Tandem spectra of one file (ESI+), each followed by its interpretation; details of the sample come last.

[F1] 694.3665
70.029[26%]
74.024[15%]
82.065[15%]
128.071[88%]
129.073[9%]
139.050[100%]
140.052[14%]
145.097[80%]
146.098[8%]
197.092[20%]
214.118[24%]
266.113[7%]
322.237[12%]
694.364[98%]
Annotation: Fragments with one fitting formula: 145.097 C6H13N2O2+, 139.050 C6H7N2O2+, 82.065 C5H8N+, 74.024 C2H4NO2+, 70.029 C3H4NO+. Eluted at 8.9 min.

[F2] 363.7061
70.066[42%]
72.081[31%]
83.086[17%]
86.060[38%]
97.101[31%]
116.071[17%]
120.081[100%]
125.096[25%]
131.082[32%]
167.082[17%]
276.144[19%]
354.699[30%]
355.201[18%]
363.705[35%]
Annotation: Fragments with one fitting formula: 120.081 C8H10N+, 116.071 C5H10NO2+, 97.101 C7H13+, 86.060 C4H8NO+, 83.086 C6H11+, 72.081 C4H10N+, 70.066 C4H8N+. Possible markers: 120.081 (phenylalanine immonium), 70.066 (proline immonium). Eluted at 5.2 min.

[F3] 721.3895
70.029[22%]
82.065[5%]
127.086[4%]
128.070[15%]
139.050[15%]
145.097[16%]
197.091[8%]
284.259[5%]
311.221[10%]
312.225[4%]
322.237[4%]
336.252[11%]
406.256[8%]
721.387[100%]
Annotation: Fragments with one fitting formula: 145.097 C6H13N2O2+, 82.065 C5H8N+, 70.029 C3H4NO+. Eluted at 10.4 min.

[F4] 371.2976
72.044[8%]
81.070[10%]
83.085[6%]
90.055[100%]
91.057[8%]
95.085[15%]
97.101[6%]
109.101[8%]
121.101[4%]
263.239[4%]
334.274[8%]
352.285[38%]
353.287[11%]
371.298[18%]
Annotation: Tentative composition C21H40NO4+. The selected precursor is its M+1 isotope peak. Estimated probability 0.74. Eluted at 10.5 min.

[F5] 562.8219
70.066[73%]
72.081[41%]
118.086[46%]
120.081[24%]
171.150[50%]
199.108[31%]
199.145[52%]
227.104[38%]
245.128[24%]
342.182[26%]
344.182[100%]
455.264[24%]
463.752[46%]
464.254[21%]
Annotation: Fragments with one fitting formula: 171.150 C9H19N2O+, 120.081 C8H10N+, 118.086 C5H12NO2+, 72.081 C4H10N+, 70.066 C4H8N+. Possible markers: 120.081 (phenylalanine immonium), 70.066 (proline immonium). Eluted at 5.9 min.

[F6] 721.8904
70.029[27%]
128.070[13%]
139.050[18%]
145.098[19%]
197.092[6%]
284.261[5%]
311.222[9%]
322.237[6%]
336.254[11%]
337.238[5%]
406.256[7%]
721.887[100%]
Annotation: Fragments with one fitting formula: 145.098 C6H13N2O2+, 139.050 C6H7N2O2+, 70.029 C3H4NO+. Eluted at 10.4 min.

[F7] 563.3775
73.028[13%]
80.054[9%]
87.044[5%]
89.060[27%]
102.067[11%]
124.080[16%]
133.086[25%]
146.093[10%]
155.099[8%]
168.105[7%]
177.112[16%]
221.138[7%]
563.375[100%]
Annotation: Fragments with one fitting formula: 146.093 C5H12N3O2+, 89.060 C4H9O2+, 87.044 C4H7O2+, 73.028 C3H5O2+. Possible markers: 89.060 (polyethylene glycol unit). Eluted at 8.6 min.

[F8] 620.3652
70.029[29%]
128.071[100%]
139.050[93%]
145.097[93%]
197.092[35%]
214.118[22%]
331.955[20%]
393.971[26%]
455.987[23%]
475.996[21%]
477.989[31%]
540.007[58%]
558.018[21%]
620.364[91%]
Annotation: Fragments with one fitting formula: 145.097 C6H13N2O2+, 139.050 C6H7N2O2+, 70.029 C3H4NO+. Eluted at 10.2 min.

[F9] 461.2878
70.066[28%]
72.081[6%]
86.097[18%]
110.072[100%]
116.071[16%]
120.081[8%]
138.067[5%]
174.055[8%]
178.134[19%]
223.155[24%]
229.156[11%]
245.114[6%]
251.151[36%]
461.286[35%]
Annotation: Fragments with one fitting formula: 120.081 C8H10N+, 116.071 C5H10NO2+, 86.097 C5H12N+, 72.081 C4H10N+, 70.066 C4H8N+. Possible markers: 86.097 (leucine or isoleucine immonium), 70.066 (proline immonium). Eluted at 5.8 min.

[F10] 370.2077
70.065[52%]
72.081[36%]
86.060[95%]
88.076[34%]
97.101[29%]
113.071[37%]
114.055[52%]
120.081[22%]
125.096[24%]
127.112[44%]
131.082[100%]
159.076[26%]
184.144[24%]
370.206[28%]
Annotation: Fragments with one fitting formula: 159.076 C6H11N2O3+, 131.082 C5H11N2O2+, 127.112 C8H15O+, 125.096 C8H13O+, 120.081 C8H10N+, 114.055 C5H8NO2+, 113.071 C5H9N2O+, 97.101 C7H13+, 88.076 C4H10NO+, 86.060 C4H8NO+, 72.081 C4H10N+, 70.065 C4H8N+. Possible markers: 120.081 (phenylalanine immonium), 70.065 (proline immonium). Eluted at 4.7 min.

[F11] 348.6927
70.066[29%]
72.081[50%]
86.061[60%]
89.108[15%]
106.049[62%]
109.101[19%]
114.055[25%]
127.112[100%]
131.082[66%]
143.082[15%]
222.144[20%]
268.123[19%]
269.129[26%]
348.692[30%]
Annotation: Fragments with one fitting formula: 143.082 C6H11N2O2+, 131.082 C5H11N2O2+, 127.112 C8H15O+, 114.055 C5H8NO2+, 109.101 C8H13+, 89.108 C4H13N2+, 86.061 C4H8NO+, 72.081 C4H10N+, 70.066 C4H8N+. Possible markers: 70.066 (proline immonium). Eluted at 5.5 min.

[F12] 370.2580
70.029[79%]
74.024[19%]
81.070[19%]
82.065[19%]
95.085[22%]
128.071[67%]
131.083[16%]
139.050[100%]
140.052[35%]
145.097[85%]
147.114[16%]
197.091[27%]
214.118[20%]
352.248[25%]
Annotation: Precursor loses H2O to 352.248. Fragments with one fitting formula: 145.097 C6H13N2O2+, 139.050 C6H7N2O2+, 95.085 C7H11+, 82.065 C5H8N+, 81.070 C6H9+, 74.024 C2H4NO2+, 70.029 C3H4NO+. Eluted at 9.6 min.

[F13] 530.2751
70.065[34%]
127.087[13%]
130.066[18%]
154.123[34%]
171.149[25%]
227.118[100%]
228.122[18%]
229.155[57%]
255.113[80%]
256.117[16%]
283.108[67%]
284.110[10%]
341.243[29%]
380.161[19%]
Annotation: Fragments with one fitting formula: 154.123 C9H16NO+, 130.066 C9H8N+, 127.087 C6H11N2O+, 70.065 C4H8N+. Possible markers: 130.066 (indole methylene), 70.065 (proline immonium). Eluted at 7.2 min.

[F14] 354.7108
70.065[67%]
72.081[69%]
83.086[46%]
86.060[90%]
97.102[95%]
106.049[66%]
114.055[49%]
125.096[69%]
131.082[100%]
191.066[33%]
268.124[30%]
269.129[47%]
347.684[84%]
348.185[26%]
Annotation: Fragments with one fitting formula: 131.082 C5H11N2O2+, 125.096 C8H13O+, 114.055 C5H8NO2+, 97.102 C7H13+, 86.060 C4H8NO+, 83.086 C6H11+, 72.081 C4H10N+, 70.065 C4H8N+. Possible markers: 70.065 (proline immonium). Eluted at 4.7 min.

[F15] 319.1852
70.066[75%] [C4H8N+]
86.060[18%] [C4H8NO+]
86.097[15%] [C5H12N+]
114.056[32%] [C5H8NO2+]
116.071[100%] [C5H10NO2+]
120.081[63%] [C8H10N+ (C6H17NO6 lost)]
131.082[33%] [C5H11N2O2+ (C9H16O4 lost)]
136.076[30%] [C8H10NO+ (C6H17NO5 lost)]
159.077[21%] [C6H11N2O3+ (C8H16O3 lost)]
177.088[57%] [C6H13N2O4+ (C8H14O2 lost)]
233.128[23%] [C13H17N2O2+ (CH10O4 lost)]
261.160[18%]
301.176[13%] [C14H25N2O5+ (H2O lost)]
319.186[22%] [C14H27N2O6+ (precursor)]
Annotation: Tentative composition C14H27N2O6+. Estimated probability 0.72. Eluted at 5.5 min.

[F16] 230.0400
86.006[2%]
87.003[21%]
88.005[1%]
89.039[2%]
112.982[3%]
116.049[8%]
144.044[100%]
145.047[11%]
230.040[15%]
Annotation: Ranked ion formulas (unconfirmed): C9H13NO2PS+, score 0.10. Fragments with one fitting formula: 116.049 C8H6N+. Eluted at 8.0 min.

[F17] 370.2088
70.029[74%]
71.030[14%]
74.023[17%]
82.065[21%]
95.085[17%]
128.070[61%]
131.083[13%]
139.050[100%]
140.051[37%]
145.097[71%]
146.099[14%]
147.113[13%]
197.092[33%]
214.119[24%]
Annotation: Fragments with one fitting formula: 147.113 C6H15N2O2+, 145.097 C6H13N2O2+, 139.050 C6H7N2O2+, 95.085 C7H11+, 82.065 C5H8N+, 74.023 C2H4NO2+, 70.029 C3H4NO+. Eluted at 9.6 min.

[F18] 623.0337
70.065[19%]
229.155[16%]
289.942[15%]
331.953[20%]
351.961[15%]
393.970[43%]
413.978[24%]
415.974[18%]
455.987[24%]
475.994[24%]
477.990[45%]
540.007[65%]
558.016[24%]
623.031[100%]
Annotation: Fragments with one fitting formula: 70.065 C4H8N+. Possible markers: 70.065 (proline immonium). Eluted at 7.7 min.

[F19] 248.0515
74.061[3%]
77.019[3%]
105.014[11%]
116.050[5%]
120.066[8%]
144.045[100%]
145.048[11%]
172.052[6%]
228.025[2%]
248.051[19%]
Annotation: Fragments with one fitting formula: 120.066 C4H10NO3+, 116.050 C8H6N+. Eluted at 6.3 min.

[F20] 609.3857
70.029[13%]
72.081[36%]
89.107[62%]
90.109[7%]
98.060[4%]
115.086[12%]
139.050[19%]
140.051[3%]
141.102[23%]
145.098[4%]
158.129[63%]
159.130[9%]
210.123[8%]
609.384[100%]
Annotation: Fragments with one fitting formula: 158.129 C7H16N3O+, 145.098 C6H13N2O2+, 139.050 C6H7N2O2+, 115.086 C5H11N2O+, 98.060 C5H8NO+, 89.107 C4H13N2+, 72.081 C4H10N+, 70.029 C3H4NO+. Eluted at 9.6 min.

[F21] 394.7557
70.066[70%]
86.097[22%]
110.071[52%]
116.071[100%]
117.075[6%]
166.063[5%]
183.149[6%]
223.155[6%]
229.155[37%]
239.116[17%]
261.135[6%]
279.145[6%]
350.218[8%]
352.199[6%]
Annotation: Fragments with one fitting formula: 116.071 C5H10NO2+, 110.071 C5H8N3+, 86.097 C5H12N+, 70.066 C4H8N+. Possible markers: 110.071 (histidine immonium), 86.097 (leucine or isoleucine immonium), 70.066 (proline immonium). Eluted at 6.0 min.

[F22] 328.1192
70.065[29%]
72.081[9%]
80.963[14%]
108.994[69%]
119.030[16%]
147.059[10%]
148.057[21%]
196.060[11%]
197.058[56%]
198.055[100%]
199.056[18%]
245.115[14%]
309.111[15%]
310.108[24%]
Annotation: Precursor loses H2O to 310.108. Fragments with one fitting formula: 72.081 C4H10N+, 70.065 C4H8N+. Possible markers: 70.065 (proline immonium). Eluted at 4.8 min.

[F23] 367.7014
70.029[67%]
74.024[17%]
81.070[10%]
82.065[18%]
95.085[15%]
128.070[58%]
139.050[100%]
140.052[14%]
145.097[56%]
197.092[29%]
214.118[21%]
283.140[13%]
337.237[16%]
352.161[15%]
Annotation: Fragments with one fitting formula: 145.097 C6H13N2O2+, 139.050 C6H7N2O2+, 95.085 C7H11+, 82.065 C5H8N+, 81.070 C6H9+, 74.024 C2H4NO2+, 70.029 C3H4NO+. Eluted at 9.6 min.

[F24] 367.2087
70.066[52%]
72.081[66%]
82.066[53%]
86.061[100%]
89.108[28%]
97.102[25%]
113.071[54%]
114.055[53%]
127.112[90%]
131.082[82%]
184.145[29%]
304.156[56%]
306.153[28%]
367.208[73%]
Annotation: Ranked ion formulas (unconfirmed): C15H31N2O8+, score 0.14. Fragments with one fitting formula: 131.082 C5H11N2O2+, 127.112 C8H15O+, 114.055 C5H8NO2+, 113.071 C5H9N2O+, 97.102 C7H13+, 89.108 C4H13N2+, 86.061 C4H8NO+, 82.066 C5H8N+, 72.081 C4H10N+, 70.066 C4H8N+. Possible markers: 70.066 (proline immonium). Eluted at 4.7 min.

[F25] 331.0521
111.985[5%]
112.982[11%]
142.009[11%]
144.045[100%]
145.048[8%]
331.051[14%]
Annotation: Ranked ion formulas (unconfirmed): C13H16ClN2O4S+, score 0.09. Eluted at 7.3 min.

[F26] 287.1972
68.050[9%] [C4H6N+]
70.065[13%] [C4H8N+]
74.024[36%] [C2H4NO2+]
80.050[12%] [C5H6N+]
82.066[58%] [C5H8N+]
86.097[11%] [C5H12N+]
98.061[11%] [C5H8NO+ (C9H19NO3 lost)]
114.055[25%] [C5H8NO2+ (C9H19NO2 lost)]
126.055[17%] [C6H8NO2+ (C8H19NO2 lost)]
128.071[53%] [C6H10NO2+ (C8H17NO2 lost)]
143.082[17%] [C6H11N2O2+ (C8H16O2 lost)]
161.092[100%] [C6H13N2O3+ (C8H14O lost)]
162.094[11%]
287.197[64%] [C14H27N2O4+ (precursor)]
Annotation: Tentative composition C14H27N2O4+. Estimated probability 0.81. Eluted at 6.1 min.

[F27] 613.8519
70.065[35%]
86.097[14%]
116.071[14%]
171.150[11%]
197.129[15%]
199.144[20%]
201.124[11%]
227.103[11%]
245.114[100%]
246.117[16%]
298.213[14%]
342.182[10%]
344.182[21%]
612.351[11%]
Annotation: Fragments with one fitting formula: 171.150 C9H19N2O+, 116.071 C5H10NO2+, 86.097 C5H12N+, 70.065 C4H8N+. Possible markers: 70.065 (proline immonium). Eluted at 7.0 min.

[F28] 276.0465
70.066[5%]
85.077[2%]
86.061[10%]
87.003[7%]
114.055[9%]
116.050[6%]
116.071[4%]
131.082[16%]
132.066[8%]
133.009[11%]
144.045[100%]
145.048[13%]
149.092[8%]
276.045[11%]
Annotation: Fragments with one fitting formula: 132.066 C5H10NO3+, 116.050 C8H6N+, 114.055 C5H8NO2+, 86.061 C4H8NO+, 70.066 C4H8N+. Eluted at 6.1 min.

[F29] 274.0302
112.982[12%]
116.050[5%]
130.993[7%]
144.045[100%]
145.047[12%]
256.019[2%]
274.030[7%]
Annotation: Ranked ion formulas (unconfirmed): C10H13NO4PS+, score 0.13. Fragments with one fitting formula: 116.050 C8H6N+. Eluted at 7.3 min.

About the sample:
Species: Burkholderia cenocepacia
Instrument: impact II
Method: positive mode, impact II
Extract: C18 SPE
Medium: M9 minimal medium
Strain: J2315
Title: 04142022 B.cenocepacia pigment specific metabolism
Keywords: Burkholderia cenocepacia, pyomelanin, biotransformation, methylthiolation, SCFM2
